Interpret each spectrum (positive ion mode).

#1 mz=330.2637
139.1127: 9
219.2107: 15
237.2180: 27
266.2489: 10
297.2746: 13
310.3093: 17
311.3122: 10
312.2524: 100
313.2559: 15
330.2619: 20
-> The ion is C18H36NO4+. This scan alone may not settle the call. tR 7.4 min.
Peaks: 219.2107: C16H27+; 312.2524: C18H34NO3+; 330.2619: C18H36NO4+ (precursor)

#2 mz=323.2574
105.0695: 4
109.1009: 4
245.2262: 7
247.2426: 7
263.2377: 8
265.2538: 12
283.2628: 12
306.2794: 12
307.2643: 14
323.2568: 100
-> The ion is C20H35O3+. This scan alone may not settle the call. tR 8.1 min.
Peaks: 105.0695: C8H9+; 109.1009: C8H13+; 245.2262: C18H29+; 247.2426: C18H31+; 263.2377: C18H31O+; 323.2568: C20H35O3+ (precursor)

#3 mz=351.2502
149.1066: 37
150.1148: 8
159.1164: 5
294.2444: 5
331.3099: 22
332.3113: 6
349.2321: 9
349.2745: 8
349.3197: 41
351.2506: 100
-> Tentative composition C19H36NaO4+. This ion alone may not settle the call. tR 7.3 min.

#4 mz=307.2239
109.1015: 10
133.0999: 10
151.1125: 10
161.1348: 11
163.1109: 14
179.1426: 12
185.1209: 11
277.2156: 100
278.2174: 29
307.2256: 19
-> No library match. Formula: undetermined. Small ions: 109.1015 C8H13+. tR 8.9 min.

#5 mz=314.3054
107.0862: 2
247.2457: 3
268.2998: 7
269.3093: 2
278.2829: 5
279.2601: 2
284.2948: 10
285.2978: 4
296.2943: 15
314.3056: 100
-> A weak lead: SPB 19:1;O2, C19H39NO2, [M+H]+. tR 7.2 min.
Peaks: 107.0862: C8H11+; 268.2998: C18H38N+; 278.2829: C19H36N+; 284.2948: C18H38NO+; 296.2943: C19H38NO+; 314.3056: C19H40NO2+ (precursor)

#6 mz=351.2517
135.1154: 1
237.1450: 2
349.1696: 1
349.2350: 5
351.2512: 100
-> Tentative composition C19H36NaO4+. This scan alone may not settle the call. tR 7.9 min.

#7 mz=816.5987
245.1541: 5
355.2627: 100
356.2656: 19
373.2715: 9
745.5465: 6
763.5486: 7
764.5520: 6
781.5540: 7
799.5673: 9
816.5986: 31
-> Ion C48H82NO9+, likely [M+NH4]+ of C48H78O9; structure open. tR 7.4 min.
Peaks: 245.1541: C16H21O2+; 355.2627: C24H35O2+; 373.2715: C24H37O3+; 763.5486: C48H75O7+; 799.5673: C48H79O9+; 816.5986: C48H82NO9+ (precursor)
Candidates for C48H78O9 [M+NH4]+, with the chance of each: CC(CCC(=O)OC1CCC2(C)C(C1)CC(O)C1C2CC(O)C2(C)C(C(C)CCC(=O)O)CCC12)C1CCC2C3C(O)CC4CC(O)CCC4(C)C3CC(O)C12C: 26%; CC(CCC(=O)OC(=O)CCC(C)C1CCC2C3C(O)CC4CC(O)CCC4(C)C3CC(O)C12C)C1CCC2C3C(O)CC4CC(O)CCC4(C)C3CC(O)C12C: 9%; CC(CCC(=O)O)C1CCC2C3C(O)CC4CCCC(C5CC(O)CC6CC(O)C7C8CCC(C(C)CCC(=O)O)C8(C)C(O)CC7C65C)C4(C)C3CC(O)C12C: 6%; not listed: 59%

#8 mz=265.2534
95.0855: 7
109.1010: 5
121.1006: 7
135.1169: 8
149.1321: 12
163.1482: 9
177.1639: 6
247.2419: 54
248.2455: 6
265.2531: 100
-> The ion is C18H33O+. Likely class: Fatty Acyls. tR 8.1 min.
Peaks: 95.0855: C7H11+; 109.1010: C8H13+; 121.1006: C9H13+; 135.1169: C10H15+; 149.1321: C11H17+; 163.1482: C12H19+; 177.1639: C13H21+; 247.2419: C18H31+; 265.2531: C18H33O+ (precursor)

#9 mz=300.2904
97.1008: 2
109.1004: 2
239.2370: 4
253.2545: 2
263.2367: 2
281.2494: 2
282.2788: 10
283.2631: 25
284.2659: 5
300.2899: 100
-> [M+H]+ of C18H37NO2; probably Palmitoylethanolamide, CCCCCCCCCCCCCCCC(=O)NCCO or a near isomer. This scan alone may not settle the call. tR 8.5 min.
Peaks: 97.1008: C7H13+; 109.1004: C8H13+; 239.2370: C16H31O+; 282.2788: C18H36NO+; 283.2631: C18H35O2+; 300.2899: C18H38NO2+ (precursor)
Candidates for C18H37NO2 [M+H]+, with the chance of each: Palmitoylethanolamide, CCCCCCCCCCCCCCCC(=O)NCCO: 35%; not listed: 65%

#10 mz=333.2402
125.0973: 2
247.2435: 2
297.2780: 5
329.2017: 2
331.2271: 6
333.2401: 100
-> The ion is C19H34NaO3+. This ion alone may not settle the call. tR 9.2 min.

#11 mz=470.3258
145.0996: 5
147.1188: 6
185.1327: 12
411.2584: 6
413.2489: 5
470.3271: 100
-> Tentative composition C29H44NO4+. tR 7.1 min.

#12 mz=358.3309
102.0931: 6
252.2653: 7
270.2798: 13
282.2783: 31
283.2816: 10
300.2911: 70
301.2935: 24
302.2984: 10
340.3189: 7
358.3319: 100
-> The ion is C21H44NO3+. This scan alone may not settle the call. tR 7.2 min.

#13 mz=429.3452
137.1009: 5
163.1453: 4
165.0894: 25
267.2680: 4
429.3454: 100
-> The ion is C25H46N2NaO2+. This ion alone may not settle the call. tR 8.4 min.

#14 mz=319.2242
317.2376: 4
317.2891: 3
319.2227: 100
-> The ion is C18H32NaO3+. This ion alone may not settle the call. tR 7.7 min.

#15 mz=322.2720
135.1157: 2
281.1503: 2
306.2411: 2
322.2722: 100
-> Tentative composition C18H37NNaO2+. tR 8.5 min.
Peaks: 135.1157: C10H15+; 306.2411: C17H33NNaO2+; 322.2722: C18H37NNaO2+ (precursor)
Candidates for C18H37NO2 [M+Na]+, with the chance of each: Palmitoylethanolamide, CCCCCCCCCCCCCCCC(=O)NCCO: 17%; not listed: 83%

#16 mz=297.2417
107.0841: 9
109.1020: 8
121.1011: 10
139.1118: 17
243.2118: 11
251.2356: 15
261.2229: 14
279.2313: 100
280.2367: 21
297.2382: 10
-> Ion C18H33O3+, likely [M+H]+ of C18H32O3; structure open. tR 8.0 min.
Peaks: 121.1011: C9H13+; 139.1118: C9H15O+; 251.2356: C17H31O+; 279.2313: C18H31O2+; 297.2382: C18H33O3+ (precursor)

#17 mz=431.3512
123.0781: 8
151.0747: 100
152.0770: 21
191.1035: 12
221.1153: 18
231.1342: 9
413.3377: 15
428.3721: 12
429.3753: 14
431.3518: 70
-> Ion C28H47O3+, likely [M+H]+ of C28H46O3; structure open. Likely class: Prenol lipids. This scan alone may not settle the call. tR 8.6 min.
Peaks: 151.0747: C9H11O2+; 431.3518: C28H47O3+ (precursor)
Candidates for C28H46O3 [M+H]+, with the chance of each: Cc1c(O)cc2c(c1C)OC(C)(C(=O)CCC(C)CCCC(C)CCCC(C)C)CC2 (in silico): 7%; Cc1c(O)cc2c(c1C)OC(C)(CCCC(C)CCCC(C)CCCC(C)C)CC2=O: 4%; not listed: 89%

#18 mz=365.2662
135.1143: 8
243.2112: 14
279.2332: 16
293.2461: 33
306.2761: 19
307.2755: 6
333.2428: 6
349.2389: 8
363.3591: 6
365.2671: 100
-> Tentative composition C20H38NaO4+. This ion alone may not settle the call. tR 9.1 min.

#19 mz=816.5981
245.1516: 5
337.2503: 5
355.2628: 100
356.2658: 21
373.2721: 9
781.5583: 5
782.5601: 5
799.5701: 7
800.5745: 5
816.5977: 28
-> Ion C48H82NO9+, likely [M+NH4]+ of C48H78O9; structure open. tR 8.5 min.
Peaks: 245.1516: C16H21O2+; 337.2503: C24H33O+; 355.2628: C24H35O2+; 373.2721: C24H37O3+; 781.5583: C48H77O8+; 799.5701: C48H79O9+; 816.5977: C48H82NO9+ (precursor)
Candidates for C48H78O9 [M+NH4]+, with the chance of each: CC(CCC(=O)OC1CCC2(C)C(C1)CC(O)C1C2CC(O)C2(C)C(C(C)CCC(=O)O)CCC12)C1CCC2C3C(O)CC4CC(O)CCC4(C)C3CC(O)C12C: 38%; CC(CCC(=O)OC(=O)CCC(C)C1CCC2C3C(O)CC4CC(O)CCC4(C)C3CC(O)C12C)C1CCC2C3C(O)CC4CC(O)CCC4(C)C3CC(O)C12C: 9%; CC(CCC(=O)O)C1CCC2C3C(O)CC4CCCC(C5CC(O)CC6CC(O)C7C8CCC(C(C)CCC(=O)O)C8(C)C(O)CC7C65C)C4(C)C3CC(O)C12C: 6%; not listed: 47%

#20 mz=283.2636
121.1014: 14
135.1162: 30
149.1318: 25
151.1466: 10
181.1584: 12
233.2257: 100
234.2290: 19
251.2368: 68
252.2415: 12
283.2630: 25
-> A weak lead: FA 17:1 methyl ester, C18H34O2, [M+H]+. tR 9.1 min.
Peaks: 121.1014: C9H13+; 135.1162: C10H15+; 149.1318: C11H17+; 181.1584: C12H21O+; 233.2257: C17H29+; 251.2368: C17H31O+; 283.2630: C18H35O2+ (precursor)

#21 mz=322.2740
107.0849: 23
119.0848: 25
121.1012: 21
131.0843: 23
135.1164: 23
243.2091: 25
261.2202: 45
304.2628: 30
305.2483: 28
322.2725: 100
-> The ion is C20H36NO2+. tR 7.4 min.
Peaks: 107.0849: C8H11+; 119.0848: C9H11+; 121.1012: C9H13+; 131.0843: C10H11+; 135.1164: C10H15+; 243.2091: C18H27+; 261.2202: C18H29O+; 304.2628: C20H34NO+; 305.2483: C20H33O2+; 322.2725: C20H36NO2+ (precursor)

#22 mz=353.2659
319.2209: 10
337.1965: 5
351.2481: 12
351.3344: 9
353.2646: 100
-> Tentative composition C19H38NaO4+. This scan alone may not settle the call. tR 7.7 min.

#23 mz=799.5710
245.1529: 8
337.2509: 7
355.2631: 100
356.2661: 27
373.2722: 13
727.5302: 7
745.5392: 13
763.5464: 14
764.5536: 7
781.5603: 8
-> [M+H]+ of C48H78O9; a weak lead is CC(CCC(=O)OC1CCC2(C)C(C1)CC(O)C1C2CC(O)C2(C)C(C(C)CCC(=O)O)CCC12)C1CCC2C3C(O)CC4CC(O)CCC4(C)C3CC(O)C12C or something close to it. tR 7.4 min.
Peaks: 245.1529: C16H21O2+; 337.2509: C24H33O+; 355.2631: C24H35O2+; 373.2722: C24H37O3+; 727.5302: C48H71O5+; 745.5392: C48H73O6+; 763.5464: C48H75O7+; 781.5603: C48H77O8+
Candidates for C48H78O9 [M+H]+, with the chance of each: CC(CCC(=O)OC1CCC2(C)C(C1)CC(O)C1C2CC(O)C2(C)C(C(C)CCC(=O)O)CCC12)C1CCC2C3C(O)CC4CC(O)CCC4(C)C3CC(O)C12C: 30%; CC(CCC(=O)OC(=O)CCC(C)C1CCC2C3C(O)CC4CC(O)CCC4(C)C3CC(O)C12C)C1CCC2C3C(O)CC4CC(O)CCC4(C)C3CC(O)C12C: 7%; not listed: 63%

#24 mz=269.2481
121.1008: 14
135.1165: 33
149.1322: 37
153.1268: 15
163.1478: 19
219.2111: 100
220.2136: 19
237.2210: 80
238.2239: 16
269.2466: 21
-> The ion is C17H33O2+. Likely class: Fatty Acyls. tR 8.5 min.
Peaks: 121.1008: C9H13+; 135.1165: C10H15+; 153.1268: C10H17O+; 219.2111: C16H27+; 237.2210: C16H29O+; 269.2466: C17H33O2+ (precursor)

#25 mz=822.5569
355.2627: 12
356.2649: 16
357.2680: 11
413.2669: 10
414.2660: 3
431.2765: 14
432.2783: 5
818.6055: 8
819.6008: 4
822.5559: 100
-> Tentative composition C48H78NaO9+. The selected precursor is its M+1 isotope peak. tR 8.5 min.

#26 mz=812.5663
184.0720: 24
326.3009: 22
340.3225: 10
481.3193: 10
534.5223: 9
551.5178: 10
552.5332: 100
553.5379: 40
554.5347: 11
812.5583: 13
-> Ion C41H83NO12P+, likely [M+H]+ of C41H82NO12P; structure open. tR 9.2 min.
Peaks: 184.0720: C5H15NO4P+; 534.5223: C35H68NO2+; 551.5178: C39H67O+; 552.5332: C35H70NO3+; 812.5583: C41H83NO12P+ (precursor)

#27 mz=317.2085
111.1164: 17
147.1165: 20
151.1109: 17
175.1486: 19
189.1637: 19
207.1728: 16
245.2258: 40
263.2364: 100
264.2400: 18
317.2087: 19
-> Ion C18H30NaO3+, likely [M+Na]+ of C18H30O3; structure open. This ion alone may not settle the call. tR 7.5 min.
Peaks: 111.1164: C8H15+; 147.1165: C11H15+; 151.1109: C10H15O+; 175.1486: C13H19+; 189.1637: C14H21+; 207.1728: C14H23O+; 317.2087: C18H30NaO3+ (precursor)

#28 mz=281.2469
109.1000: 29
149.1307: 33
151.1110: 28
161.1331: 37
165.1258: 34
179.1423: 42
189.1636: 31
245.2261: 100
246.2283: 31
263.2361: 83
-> Ion C18H33O2+, likely [M+H]+ of C18H32O2; structure open. tR 7.4 min.
Peaks: 109.1000: C8H13+; 151.1110: C10H15O+; 179.1423: C12H19O+; 245.2261: C18H29+; 263.2361: C18H31O+

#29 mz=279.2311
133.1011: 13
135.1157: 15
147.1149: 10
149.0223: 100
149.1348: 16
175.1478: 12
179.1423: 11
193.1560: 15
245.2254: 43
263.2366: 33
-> Tentative composition C18H31O2+. Much of the strong signal is not assigned to this ion. tR 7.7 min.

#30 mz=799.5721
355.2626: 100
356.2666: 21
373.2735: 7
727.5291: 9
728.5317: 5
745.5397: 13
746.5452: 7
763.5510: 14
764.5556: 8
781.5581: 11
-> [M+H]+ of C48H78O9; a weak lead is CC(CCC(=O)OC1CCC2(C)C(C1)CC(O)C1C2CC(O)C2(C)C(C(C)CCC(=O)O)CCC12)C1CCC2C3C(O)CC4CC(O)CCC4(C)C3CC(O)C12C or something close to it. tR 8.5 min.
Peaks: 355.2626: C24H35O2+; 373.2735: C24H37O3+; 727.5291: C48H71O5+; 745.5397: C48H73O6+; 763.5510: C48H75O7+; 781.5581: C48H77O8+
Candidates for C48H78O9 [M+H]+, with the chance of each: CC(CCC(=O)OC1CCC2(C)C(C1)CC(O)C1C2CC(O)C2(C)C(C(C)CCC(=O)O)CCC12)C1CCC2C3C(O)CC4CC(O)CCC4(C)C3CC(O)C12C: 35%; CC(CCC(=O)OC(=O)CCC(C)C1CCC2C3C(O)CC4CC(O)CCC4(C)C3CC(O)C12C)C1CCC2C3C(O)CC4CC(O)CCC4(C)C3CC(O)C12C: 7%; not listed: 58%

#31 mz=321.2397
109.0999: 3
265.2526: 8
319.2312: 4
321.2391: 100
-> Tentative composition C18H34NaO3+. tR 8.4 min.
Candidates for C18H34O3 [M+Na]+, with the chance of each: FA 18:1+1O, CCCCCCCCC1OC1CCCCCCCC(=O)O: 32%; not listed: 68%

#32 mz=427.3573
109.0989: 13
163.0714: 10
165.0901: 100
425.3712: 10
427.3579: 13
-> [M+H]+ of C29H46O2; a weak lead is CC(C)=CCCC(C)=CCCC(C)CCCC1(C)CCc2c(C)c(O)c(C)c(C)c2O1 or something close to it. Likely class: Prenol lipids. tR 8.3 min.
Peaks: 165.0901: C10H13O2+; 427.3579: C29H47O2+ (precursor)
Candidates for C29H46O2 [M+H]+, with the chance of each: CC(C)=CCCC(C)=CCCC(C)CCCC1(C)CCc2c(C)c(O)c(C)c(C)c2O1: 33%; Cc1c(C)c2c(c(C)c1O)CCC(C)(CCCC(C)CC=CC(C)C=CCC(C)C)O2: 8%; CC(C)=CCCC(C)CCCC(C)=CCCC1(C)CCc2c(C)c(O)c(C)c(C)c2O1 (in silico): 3%; not listed: 56%

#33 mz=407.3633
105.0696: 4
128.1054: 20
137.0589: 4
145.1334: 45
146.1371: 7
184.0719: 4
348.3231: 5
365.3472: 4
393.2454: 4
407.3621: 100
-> Ion C25H47N2O2+, likely [M+H]+ of C25H46N2O2; structure open. This scan alone may not settle the call. tR 8.3 min.
Peaks: 105.0696: C8H9+; 137.0589: C8H9O2+; 145.1334: C7H17N2O+; 407.3621: C25H47N2O2+ (precursor)

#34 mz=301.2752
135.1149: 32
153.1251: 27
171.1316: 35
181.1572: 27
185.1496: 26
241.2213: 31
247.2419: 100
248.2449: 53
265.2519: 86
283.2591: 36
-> Tentative composition C18H37O3+. Much of the strong signal is not assigned to this ion. tR 8.1 min.

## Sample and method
Sample origin: Homo sapiens
Acquired on: maXis
Study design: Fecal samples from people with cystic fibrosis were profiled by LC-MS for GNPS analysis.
Material: feces
Clinical group: cystic fibrosis
Project: CF Fecal study
Tags: cystic fibrosis, fecal
